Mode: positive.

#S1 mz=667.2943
30-100%: m/z 337.114 / 338.118 / 452.208 / 478.186 [C27H28NO7+ (C7H15N3O3 lost)]
5-30%: m/z 129.100 / 136.077 / 164.072 / 180.101 [C10H14NO2+] / 187.107 [C8H15N2O3+] / 187.141 / 227.100 [C10H15N2O4+] / 227.167 [C16H21N+•] / 229.149 / 285.123 [C16H17N2O3+] / 287.136 / 303.180 / 311.131 / 313.111 / 339.126 / 345.137 / 369.140 [C15H21N4O7+] / 371.150 / 416.148 [C25H22NO5+] / 476.173 / 496.197 [C27H30NO8+ (C7H13N3O2 lost)] / 510.214 / 511.221 [C31H31N2O5+ (C3H12N2O5 lost)] / 635.263
Assignment: Ion C34H43N4O10+, likely [M+H]+ of C34H42N4O10; structure open. Class: Tetrapyrroles and derivatives. A better scan would help confirm this. Estimated probability 0.88. Retention time: 234 s.
Ranked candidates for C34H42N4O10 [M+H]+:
- COC(=O)C1C(=O)c2c([nH]c(CC3NC(=O)C(C)=C3CCO)c2C)C1c1[nH]c(CC2NC(=O)C(C(O)CO)=C2C)c(C)c1CCC(=O)O (in silico), p=13%
- something else, p=87%

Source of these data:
Organisms in the study include: Homo sapiens, Bacteria
Acquired on: Orbitrap Fusion
Preparation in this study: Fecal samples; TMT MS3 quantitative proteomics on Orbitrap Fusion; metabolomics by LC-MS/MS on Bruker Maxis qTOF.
Study: UC Severity Multiomics MSV000082094
